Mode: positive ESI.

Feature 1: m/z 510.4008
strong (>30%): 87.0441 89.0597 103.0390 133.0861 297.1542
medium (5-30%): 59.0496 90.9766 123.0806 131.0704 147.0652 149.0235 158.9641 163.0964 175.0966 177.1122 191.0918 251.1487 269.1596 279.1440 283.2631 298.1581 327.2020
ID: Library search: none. Ranked ion formulas (unconfirmed): C26H56NO8+ 0.25. Fragments with one fitting formula: 147.0652 C6H11O4+, 133.0861 C6H13O3+, 131.0704 C6H11O3+, 103.0390 C4H7O3+, 89.0597 C4H9O2+, 87.0441 C4H7O2+, 59.0496 C3H7O+. Often a marker: 133.0861 (polyethylene glycol unit), 89.0597 (polyethylene glycol unit); isomers are possible. RT 394 s.

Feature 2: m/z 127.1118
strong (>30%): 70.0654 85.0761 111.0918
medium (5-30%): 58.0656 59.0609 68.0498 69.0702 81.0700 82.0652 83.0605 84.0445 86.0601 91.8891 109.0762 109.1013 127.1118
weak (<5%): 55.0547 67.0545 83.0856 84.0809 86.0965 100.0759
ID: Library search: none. No formula scored well. Neutral losses: H2O to 109.1013. Fragments with one fitting formula: 111.0918 C6H11N2+, 109.1013 C8H13+, 85.0761 C4H9N2+, 83.0605 C4H7N2+, 82.0652 C5H8N+, 81.0700 C6H9+, 70.0654 C4H8N+, 69.0702 C5H9+, 68.0498 C4H6N+, 59.0609 C2H7N2+, 58.0656 C3H8N+. Often a marker: 70.0654 (proline immonium); isomers are possible. RT 393 s.

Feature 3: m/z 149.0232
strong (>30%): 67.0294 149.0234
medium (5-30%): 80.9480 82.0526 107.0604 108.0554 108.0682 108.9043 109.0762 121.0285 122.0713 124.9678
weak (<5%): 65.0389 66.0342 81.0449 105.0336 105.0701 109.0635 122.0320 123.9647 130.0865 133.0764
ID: The ion is C8H5O3+. May be an in-source fragment. RT 407 s.

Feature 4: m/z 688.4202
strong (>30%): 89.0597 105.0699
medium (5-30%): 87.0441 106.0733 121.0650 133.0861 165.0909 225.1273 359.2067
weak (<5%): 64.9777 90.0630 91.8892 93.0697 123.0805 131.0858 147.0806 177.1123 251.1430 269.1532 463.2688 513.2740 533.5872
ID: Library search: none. No formula scored well. Fragments with one fitting formula: 133.0861 C6H13O3+, 121.0650 C8H9O+, 105.0699 C8H9+, 89.0597 C4H9O2+, 87.0441 C4H7O2+. Often a marker: 133.0861 (polyethylene glycol unit), 89.0597 (polyethylene glycol unit); isomers are possible. RT 376 s.

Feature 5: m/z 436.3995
strong (>30%): 89.0597 133.0862 195.1231 [C8H19O5+] 239.1488
medium (5-30%): 57.0703 [C4H9+] 59.0496 [C3H7O+] 69.0702 [C5H9+] 71.0858 [C5H11+] 85.1013 [C6H13+] 87.0441 [C4H7O2+] 90.0631 95.0855 [C7H11+] 97.0649 [C6H9O+] 99.0441 [C5H7O2+] 109.1013 [C8H13+] 123.0806 127.1119 [C8H15O+] 149.0235 151.0965 [C6H15O4+] 177.1123
weak (<5%): 55.0547 [C4H7+] 83.0856 [C6H11+]
ID: [M+NH4]+ of C24H50O5; a weak lead is 2-[2-[2-(2-hexadecoxyethoxy)ethoxy]ethoxy]ethanol, CCCCCCCCCCCCCCCCOCCOCCOCCOCCO or something close to it. (p = 0.60). RT 399 s.
Structure candidates for C24H50O5 [M+NH4]+, most likely first: 2-[2-[2-(2-hexadecoxyethoxy)ethoxy]ethoxy]ethanol, CCCCCCCCCCCCCCCCOCCOCCOCCOCCO: 60%; other: 40%

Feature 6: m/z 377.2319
strong (>30%): 85.0648 [C5H9O+] 113.0962 [C7H13O+] 149.0234 [C8H5O3+]
medium (5-30%): 57.0339 [C3H5O+] 57.0703 [C4H9+] 59.0496 [C3H7O+] 69.0701 [C5H9+] 71.0858 [C5H11+] 85.1012 [C6H13+] 86.0682 87.0441 [C4H7O2+] 89.0597 90.9767 95.0855 [C7H11+] 97.0648 [C6H9O+] 99.0441 [C5H7O2+] 115.0755 [C6H11O2+] 123.0805 129.0183 [C5H5O4+] 143.1068 [C8H15O2+] 184.8893 185.0813 [C9H13O4+]
ID: C22H33O5+; most likely C22H32O5 as [M+H]+. No structure assigned. (p = 0.85). RT 375 s.

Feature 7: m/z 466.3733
strong (>30%): 87.0441 [C4H7O2+] 89.0598 103.0391 [C4H7O3+] 121.0861 [C5H13O3+] 131.0706 [C6H11O3+] 133.0862 207.1228 [C9H19O5+] 253.1281 [C10H21O7+]
medium (5-30%): 57.0704 [C4H9+] 59.0496 [C3H7O+] 71.0858 [C5H11+] 85.1013 [C6H13+] 91.8892 97.0648 [C6H9O+] 103.0755 [C5H11O2+] 139.1119 [C9H15O+] 147.0656 [C6H11O4+] 149.0234 177.1122 235.1175 [C10H19O6+] 283.1747 [C12H27O7+] 385.1786
ID: C24H52NO7+; most likely C24H48O7 as [M+NH4]+. No structure assigned. (p = 0.81). RT 395 s.

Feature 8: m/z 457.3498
strong (>30%): 457.3498 [C24H50NaO6+ precursor]
medium (5-30%): 71.0858 [C5H11+] 73.0287 [C3H5O2+] 121.0650 [C8H9O+] 184.8892 252.8764
weak (<5%): 57.0703 [C4H9+] 69.0702 [C5H9+] 85.1013 [C6H13+] 87.0440 [C4H7O2+] 89.0596 90.9766 91.8882 93.0698 [C7H9+] 95.0855 [C7H11+] 97.0647 [C6H9O+] 109.1012 [C8H13+] 123.0807 123.1169 [C9H15+] 135.0808 [C9H11O+] 185.8896 261.2210
ID: C24H50NaO6+; most likely C24H50O6 as [M+Na]+. No structure assigned. This ion alone may not settle the call. (p = 0.78). RT 399 s.

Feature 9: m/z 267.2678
strong (>30%): 69.0702 [C5H9+] 81.0700 [C6H9+] 83.0857 [C6H11+] 90.9766 95.0855 [C7H11+] 98.9841 109.1013 [C8H13+]
medium (5-30%): 55.0547 [C4H7+] 57.0703 [C4H9+] 60.0448 67.0545 [C5H7+] 71.0858 [C5H11+] 85.0649 [C5H9O+] 85.1013 [C6H13+] 97.1011 [C7H13+] 111.1169 [C8H15+] 121.1013 [C9H13+] 123.1170 [C9H15+] 137.1327 [C10H17+] 158.9640 226.2528 241.0680
ID: C18H35O+; most likely C18H34O as [M+H]+. No structure assigned. (p = 0.76). RT 383 s.

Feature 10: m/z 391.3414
strong (>30%): 89.0597 133.0862 195.1231 [C8H19O5+]
medium (5-30%): 57.0703 [C4H9+] 71.0858 [C5H11+] 107.0703 [C4H11O3+] 149.0235 151.0966 [C6H15O4+] 177.1124
weak (<5%): 59.0496 85.1013 87.0440 [C4H7O2+] 90.0631 97.0649 134.0895 175.0966 196.1265
ID: Likely 2-[2-[2-(2-tetradecoxyethoxy)ethoxy]ethoxy]ethanol, CCCCCCCCCCCCCCOCCOCCOCCOCCO or a close isomer (C22H46O5, [M+H]+). (p = 0.71). RT 400 s.
Structure candidates for C22H46O5 [M+H]+, most likely first: 2-[2-[2-(2-tetradecoxyethoxy)ethoxy]ethoxy]ethanol, CCCCCCCCCCCCCCOCCOCCOCCOCCO: 71%; other: 29%

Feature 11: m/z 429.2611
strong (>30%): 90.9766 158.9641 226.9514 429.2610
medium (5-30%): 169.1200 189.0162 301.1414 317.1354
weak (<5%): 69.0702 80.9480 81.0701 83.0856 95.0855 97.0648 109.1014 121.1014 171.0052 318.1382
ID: C24H38NaO5+; most likely C24H38O5 as [M+Na]+. No structure assigned. Some main peaks are unassigned, so the spectrum may be mixed. RT 382 s.

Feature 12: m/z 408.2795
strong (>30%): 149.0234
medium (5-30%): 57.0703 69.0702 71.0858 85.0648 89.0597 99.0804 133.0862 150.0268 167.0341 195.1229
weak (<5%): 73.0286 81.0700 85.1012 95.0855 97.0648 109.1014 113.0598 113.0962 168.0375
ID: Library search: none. No formula scored well. Fragments with one fitting formula: 133.0862 C6H13O3+, 99.0804 C6H11O+, 89.0597 C4H9O2+, 85.0648 C5H9O+, 71.0858 C5H11+, 69.0702 C5H9+, 57.0703 C4H9+. RT 393 s.

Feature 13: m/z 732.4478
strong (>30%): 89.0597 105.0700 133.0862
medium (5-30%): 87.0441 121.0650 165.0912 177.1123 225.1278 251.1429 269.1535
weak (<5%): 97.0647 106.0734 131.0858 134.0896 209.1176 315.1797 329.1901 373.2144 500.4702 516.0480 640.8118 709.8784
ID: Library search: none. No formula scored well. Fragments with one fitting formula: 133.0862 C6H13O3+, 121.0650 C8H9O+, 105.0700 C8H9+, 89.0597 C4H9O2+, 87.0441 C4H7O2+. Often a marker: 133.0862 (polyethylene glycol unit), 89.0597 (polyethylene glycol unit); isomers are possible. RT 376 s.

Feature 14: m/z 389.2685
strong (>30%): 149.0234 [C8H5O3+]
medium (5-30%): 57.0703 [C4H9+] 69.0701 [C5H9+] 71.0857 [C5H11+] 89.0597 150.0267 167.0339 [C8H7O4+] 184.8891
weak (<5%): 85.1012 133.0860 195.1230 252.8762
ID: C24H37O4+; most likely C24H36O4 as [M+H]+. No structure assigned. Likely class: Benzene and substituted derivatives. (p = 0.86). RT 406 s.
Structure candidates for C24H36O4 [M+H]+, most likely first: 2-O-(2-cyclohexylethyl) 1-O-octyl benzene-1,2-dicarboxylate, CCCCCCCCOC(=O)c1ccccc1C(=O)OCCC1CCCCC1: 13%; CCCCC(CC)COC(=O)c1ccccc1C(=O)OCCC1CCCCC1: 13%; 2-O-(2-ethylcyclohexyl) 1-O-octyl benzene-1,2-dicarboxylate, CCCCCCCCOC(=O)c1ccccc1C(=O)OC1CCCCC1CC: 5%; other: 69%

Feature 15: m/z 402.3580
strong (>30%): 57.0703 [C4H9+] 69.0702 [C5H9+] 81.0700 [C6H9+] 83.0856 [C6H11+] 95.0855 [C7H11+] 97.1012 [C7H13+] 101.0597 [C5H9O2+] 109.1013 [C8H13+] 123.1169 [C9H15+] 129.0184 157.0131 185.0811
medium (5-30%): 55.0548 [C4H7+] 67.0546 [C5H7+] 71.0859 [C5H11+] 85.1013 [C6H13+] 97.0649 [C6H9O+] 111.1171 [C8H15+] 115.0756 [C6H11O2+] 137.1328 [C10H17+] 139.0031 151.1480 [C11H19+]
ID: C23H48NO4+; most likely C23H44O4 as [M+NH4]+. No structure assigned. (p = 0.83). RT 385 s.

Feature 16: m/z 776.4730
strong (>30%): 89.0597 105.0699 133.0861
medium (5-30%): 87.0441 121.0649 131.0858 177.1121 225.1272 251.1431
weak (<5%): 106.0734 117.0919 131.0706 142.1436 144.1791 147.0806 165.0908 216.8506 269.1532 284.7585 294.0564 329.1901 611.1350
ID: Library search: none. No formula scored well. Fragments with one fitting formula: 133.0861 C6H13O3+, 131.0858 C10H11+, 121.0649 C8H9O+, 105.0699 C8H9+, 89.0597 C4H9O2+, 87.0441 C4H7O2+. Often a marker: 133.0861 (polyethylene glycol unit), 89.0597 (polyethylene glycol unit); isomers are possible. RT 374 s.

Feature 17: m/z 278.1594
strong (>30%): 90.9766 149.0234 [C8H5O3+]
medium (5-30%): 57.0703 [C4H9+] 64.9779 69.0702 [C5H9+] 71.0859 [C5H11+] 95.0856 [C7H11+] 97.0648 [C6H9O+] 101.0599 [C5H9O2+] 115.0754 [C6H11O2+] 123.0805 125.0599 [C7H9O2+] 150.0271
weak (<5%): 55.0547 57.0340 59.0497 91.8886 109.1014 167.0342 169.0860 197.1173 219.0571
ID: C12H24NO6+; most likely C12H20O6 as [M+NH4]+. No structure assigned. (p = 0.76). RT 405 s.

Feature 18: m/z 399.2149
strong (>30%): 57.0704 [C4H9+] 315.1568 [C17H24NaO4+] 399.2144 [C22H32NaO5+ precursor]
medium (5-30%): 55.0547 [C4H7+] 69.0703 [C5H9+] 71.0859 [C5H11+] 81.0701 [C6H9+] 83.0857 [C6H11+] 95.0856 [C7H11+] 101.0963 [C6H13O+] 107.0856 [C8H11+] 109.1014 [C8H13+] 121.1017 [C9H13+] 123.1173 [C9H15+] 128.9539 135.1173 [C10H15+] 199.0737 [C11H12NaO2+] 287.1262 [C15H20NaO4+] 299.1617 [C17H24NaO3+] 327.0786 331.2226 383.1396
ID: C22H32NaO5+; most likely C22H32O5 as [M+Na]+. No structure assigned. This ion alone may not settle the call. (p = 0.74). RT 377 s.

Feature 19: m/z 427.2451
strong (>30%): 427.2451 [C24H36NaO5+ precursor]
medium (5-30%): 87.0441 [C4H7O2+] 95.0855 [C7H11+] 109.1012 [C8H13+] 123.1170 [C9H15+] 167.1042 [C8H16NaO2+] 171.0052 189.0160 [C8H6NaO4+] 301.1406 [C16H22NaO4+] 315.1198 [C16H20NaO5+] 385.1783 386.1818
weak (<5%): 57.0703 [C4H9+] 69.0701 [C5H9+] 71.0858 [C5H11+] 81.0699 [C6H9+] 83.0856 [C6H11+] 97.1011 [C7H13+] 123.0807 137.1326 [C10H17+] 149.0236 [C8H5O3+] 375.3252
ID: Ion formula probably C24H36NaO5+. (p = 0.60). RT 392 s.

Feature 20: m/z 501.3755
strong (>30%): 501.3761 [C26H54NaO7+ precursor]
medium (5-30%): 57.0704 [C4H9+] 71.0858 [C5H11+] 73.0286 [C3H5O2+] 80.9480 83.0857 [C6H11+] 85.1012 [C6H13+] 87.0442 [C4H7O2+] 89.0597 90.9766 95.0856 [C7H11+] 109.1013 [C8H13+] 111.0804 [C7H11O+] 121.0650 [C8H9O+] 123.0806 123.1168 [C9H15+] 133.0863 135.0809 [C9H11O+] 184.8895 247.2063 [C17H27O+] 255.2321 [C16H31O2+] 283.2628 [C18H35O2+]
ID: C26H54NaO7+; most likely C26H54O7 as [M+Na]+. No structure assigned. This ion alone may not settle the call. (p = 0.79). RT 398 s.

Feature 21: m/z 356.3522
strong (>30%): 338.3415 [C22H44NO+] 339.3449
medium (5-30%): 57.0703 [C4H9+] 69.0701 [C5H9+] 71.0857 [C5H11+] 81.0700 [C6H9+] 83.0856 [C6H11+] 85.1012 [C6H13+] 95.0855 [C7H11+] 97.1012 [C7H13+] 109.1013 [C8H13+] 111.1169 [C8H15+] 114.0914 [C6H12NO+] 121.1013 [C9H13+] 123.1169 [C9H15+] 128.1072 [C7H14NO+] 135.1169 [C10H15+] 149.1325 [C11H17+] 303.3043 [C22H39+] 304.3080 321.3150 [C22H41O+] 322.3183
ID: C22H46NO2+; most likely C22H45NO2 as [M+H]+. No structure assigned. (p = 0.87). RT 390 s.

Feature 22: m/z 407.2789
strong (>30%): 149.0234 [C8H5O3+]
medium (5-30%): 57.0703 [C4H9+] 69.0702 [C5H9+] 71.0858 [C5H11+] 87.0441 [C4H7O2+] 99.0804 [C6H11O+] 103.0390 [C4H7O3+] 111.1169 [C8H15+] 150.0268 163.0964 [C7H15O4+] 167.0339 [C8H7O4+] 209.1021
weak (<5%): 59.0496 85.0649 89.0597 129.1275 [C8H17O+] 191.0916
ID: C24H39O5+; most likely C24H38O5 as [M+H]+. No structure assigned. (p = 0.76). RT 382 s.

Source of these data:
Sample metadata: blank or medium control
Repository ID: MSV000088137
